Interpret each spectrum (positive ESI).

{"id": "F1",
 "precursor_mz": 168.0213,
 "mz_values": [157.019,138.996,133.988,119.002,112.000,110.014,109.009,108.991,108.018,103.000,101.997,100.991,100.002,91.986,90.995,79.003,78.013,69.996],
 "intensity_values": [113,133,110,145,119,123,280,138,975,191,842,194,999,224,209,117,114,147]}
Likely calcium adduct ion: CaC5H8N2O2+. Estimated probability 0.63. RT 0.7 min.

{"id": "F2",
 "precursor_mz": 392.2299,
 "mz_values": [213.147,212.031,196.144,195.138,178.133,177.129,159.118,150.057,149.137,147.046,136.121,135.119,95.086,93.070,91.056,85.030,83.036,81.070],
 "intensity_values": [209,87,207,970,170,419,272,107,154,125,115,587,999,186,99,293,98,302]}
[M+NH4]+ of C18H30O8; a weak lead is CCC=CCC1C(CC(=O)O)CCC1OC1OC(CO)C(O)C(O)C1O or something close to it. Estimated probability 0.52. RT 2.3 min.
Candidates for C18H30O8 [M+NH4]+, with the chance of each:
- 17% CCC=CCC1C(CC(=O)O)CCC1OC1OC(CO)C(O)C(O)C1O
- 8% CCC=CCC1CCC(OC2OC(CO)C(O)C(O)C2O)C1CC(=O)O
- 3% CCC=CCC1CCCC(C(=O)O)C1OC1OC(CO)C(O)C(O)C1O
- 72% other

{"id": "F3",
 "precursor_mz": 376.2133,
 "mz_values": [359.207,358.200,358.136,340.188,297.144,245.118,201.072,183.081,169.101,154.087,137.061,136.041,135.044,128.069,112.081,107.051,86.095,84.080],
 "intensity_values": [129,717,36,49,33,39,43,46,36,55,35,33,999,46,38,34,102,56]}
Losses from the precursor: H2O to 358.200. Ion C21H30NO5+, likely [M+H]+ of C21H29NO5; structure open. Estimated probability 0.72. RT 2.9 min.
Candidates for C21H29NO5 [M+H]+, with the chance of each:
- 35% O=C(C=CCCCCC(O)C(O)c1ccc2c(c1)OCO2)N1CCCCC1
- 4% O=C(C=CC(O)C(O)CCCCc1ccc2c(c1)OCO2)N1CCCCC1 (in silico)
- 61% other

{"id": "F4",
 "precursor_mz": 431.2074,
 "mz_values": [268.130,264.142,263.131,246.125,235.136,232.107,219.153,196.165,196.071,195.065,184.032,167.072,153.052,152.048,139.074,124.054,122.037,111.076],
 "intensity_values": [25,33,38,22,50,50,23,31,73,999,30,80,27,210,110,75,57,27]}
Ion formula probably C24H31O7+. Estimated probability 0.75. RT 3.3 min.

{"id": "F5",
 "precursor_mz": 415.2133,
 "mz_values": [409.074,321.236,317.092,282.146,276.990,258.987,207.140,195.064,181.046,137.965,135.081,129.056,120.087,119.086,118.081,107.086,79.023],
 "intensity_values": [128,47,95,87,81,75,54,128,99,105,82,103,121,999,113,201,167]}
Ion formula probably C24H31O6+. Estimated probability 0.68. RT 3.5 min.

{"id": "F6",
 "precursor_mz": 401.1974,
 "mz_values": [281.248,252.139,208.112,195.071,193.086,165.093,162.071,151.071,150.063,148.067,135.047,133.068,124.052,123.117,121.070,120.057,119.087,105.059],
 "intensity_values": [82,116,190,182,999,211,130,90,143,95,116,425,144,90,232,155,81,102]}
Ion formula C23H29O6+; adduct and structure open. RT 3.6 min.

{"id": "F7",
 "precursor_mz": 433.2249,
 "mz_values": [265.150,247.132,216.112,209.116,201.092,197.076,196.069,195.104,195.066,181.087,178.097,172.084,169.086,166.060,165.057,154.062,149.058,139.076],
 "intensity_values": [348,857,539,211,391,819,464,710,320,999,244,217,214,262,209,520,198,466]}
Tentatively 3,4-dimethyl-2,5-bis(3,4,5-trimethoxyphenyl)oxolane, COc1cc(C2OC(c3cc(OC)c(OC)c(OC)c3)C(C)C2C)cc(OC)c1OC (C24H32O7, [M+H]+). Likely class: Furanoid lignans. Estimated probability 0.59. RT 3.8 min.
Candidates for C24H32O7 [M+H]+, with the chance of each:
- 59% 3,4-dimethyl-2,5-bis(3,4,5-trimethoxyphenyl)oxolane, COc1cc(C2OC(c3cc(OC)c(OC)c(OC)c3)C(C)C2C)cc(OC)c1OC
- 16% COc1cc(OC)c(C2OC(C)C(c3cc(OC)c(OC)cc3OC)C2C)cc1OC
- 25% other

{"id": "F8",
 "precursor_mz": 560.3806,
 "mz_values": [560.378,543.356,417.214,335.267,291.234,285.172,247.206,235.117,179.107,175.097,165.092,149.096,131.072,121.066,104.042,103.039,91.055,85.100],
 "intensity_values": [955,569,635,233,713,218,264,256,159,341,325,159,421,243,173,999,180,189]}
Losses from the precursor: NH3 to 543.356. Ion formula C29H54NO9+; adduct and structure open. A better scan would help confirm this. Estimated probability 0.92. RT 4.1 min.

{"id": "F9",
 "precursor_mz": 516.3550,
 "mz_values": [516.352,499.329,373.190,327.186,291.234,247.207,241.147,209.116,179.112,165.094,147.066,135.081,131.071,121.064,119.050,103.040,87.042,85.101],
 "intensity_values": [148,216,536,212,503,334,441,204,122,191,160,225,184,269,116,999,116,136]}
Losses from the precursor: NH3 to 499.329. Ion formula C27H50NO8+; adduct and structure open. A better scan would help confirm this. Estimated probability 0.93. RT 4.1 min.

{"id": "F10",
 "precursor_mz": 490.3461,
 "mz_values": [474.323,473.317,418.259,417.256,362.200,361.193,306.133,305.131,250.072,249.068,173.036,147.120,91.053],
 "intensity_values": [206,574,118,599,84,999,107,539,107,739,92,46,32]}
Losses from the precursor: NH3 to 473.317. Ion formula probably C29H49NO3P+. Likely class: Benzene and substituted derivatives. A better scan would help confirm this. Estimated probability 0.73. RT 5.2 min.
Candidates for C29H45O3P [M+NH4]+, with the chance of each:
- 25% bis(2,4-ditert-butylphenyl) methyl phosphite, COP(Oc1ccc(C(C)(C)C)cc1C(C)(C)C)Oc1ccc(C(C)(C)C)cc1C(C)(C)C
- 7% CC(C)(C)c1ccc(OP(C)(=O)Oc2ccc(C(C)(C)C)cc2C(C)(C)C)c(C(C)(C)C)c1
- 68% other

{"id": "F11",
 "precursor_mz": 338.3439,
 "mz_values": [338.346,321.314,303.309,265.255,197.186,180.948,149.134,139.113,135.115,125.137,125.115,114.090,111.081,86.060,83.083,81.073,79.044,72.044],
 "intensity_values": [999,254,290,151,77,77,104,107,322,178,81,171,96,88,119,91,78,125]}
Losses from the precursor: H2O + NH3 to 303.309. Tentatively the lipid FA 22:1 amide (C22H43NO, [M+H]+). RT 5.2 min.

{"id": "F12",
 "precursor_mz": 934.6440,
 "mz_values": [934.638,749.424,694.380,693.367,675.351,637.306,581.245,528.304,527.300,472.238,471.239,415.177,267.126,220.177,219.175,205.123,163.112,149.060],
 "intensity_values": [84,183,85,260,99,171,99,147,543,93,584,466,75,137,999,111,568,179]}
Likely CC(C)(C)c1cc(CCC(=O)OCC(CO)(COC(=O)CCc2cc(C(C)(C)C)c(O)c(C(C)(C)C)c2)COC(=O)CCc2cc(C(C)(C)C)c(O)c(C(C)(C)C)c2)cc(C(C)(C)C)c1O (C56H84O10, [M+NH4]+). Estimated probability 0.74. RT 5.4 min.
Candidates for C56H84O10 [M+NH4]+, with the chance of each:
- 74% CC(C)(C)c1cc(CCC(=O)OCC(CO)(COC(=O)CCc2cc(C(C)(C)C)c(O)c(C(C)(C)C)c2)COC(=O)CCc2cc(C(C)(C)C)c(O)c(C(C)(C)C)c2)cc(C(C)(C)C)c1O
- 26% other

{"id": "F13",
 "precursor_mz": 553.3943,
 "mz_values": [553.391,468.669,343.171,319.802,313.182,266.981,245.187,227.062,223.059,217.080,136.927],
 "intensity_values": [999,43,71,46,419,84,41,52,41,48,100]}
Ion formula probably C30H58NaO5S+. A better scan would help confirm this. RT 5.8 min.

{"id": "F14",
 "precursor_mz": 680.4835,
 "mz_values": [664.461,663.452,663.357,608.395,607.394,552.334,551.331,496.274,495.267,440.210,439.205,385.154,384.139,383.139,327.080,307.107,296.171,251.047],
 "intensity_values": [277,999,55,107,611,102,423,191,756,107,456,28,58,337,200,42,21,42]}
Losses from the precursor: NH3 to 663.452. Likely Tris(2,4-di-tert-butylphenyl)phosphate, CC(C)(C)c1ccc(OP(=O)(Oc2ccc(C(C)(C)C)cc2C(C)(C)C)Oc2ccc(C(C)(C)C)cc2C(C)(C)C)c(C(C)(C)C)c1 (C42H63O4P, [M+NH4]+). Likely class: Organic phosphoric acids and derivatives. Estimated probability 0.85. RT 6.8 min.
Candidates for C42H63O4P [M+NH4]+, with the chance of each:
- 85% Tris(2,4-di-tert-butylphenyl)phosphate, CC(C)(C)c1ccc(OP(=O)(Oc2ccc(C(C)(C)C)cc2C(C)(C)C)Oc2ccc(C(C)(C)C)cc2C(C)(C)C)c(C(C)(C)C)c1
- 15% other

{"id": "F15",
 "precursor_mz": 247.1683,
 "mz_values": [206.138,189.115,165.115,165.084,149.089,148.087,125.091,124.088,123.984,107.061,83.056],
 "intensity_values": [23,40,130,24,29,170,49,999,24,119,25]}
Ion formula probably C12H19N6+. Estimated probability 0.74. RT 7.8 min.

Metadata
Mass spectrometer: Maxis II HD Bruker q-TOF
Preparation in this study: Pooled pure compounds per plate column, analysed by LC-ESI-MS/MS on a Maxis II HD Bruker q-TOF in positive mode with one LC method.
This injection: run type: standard
Data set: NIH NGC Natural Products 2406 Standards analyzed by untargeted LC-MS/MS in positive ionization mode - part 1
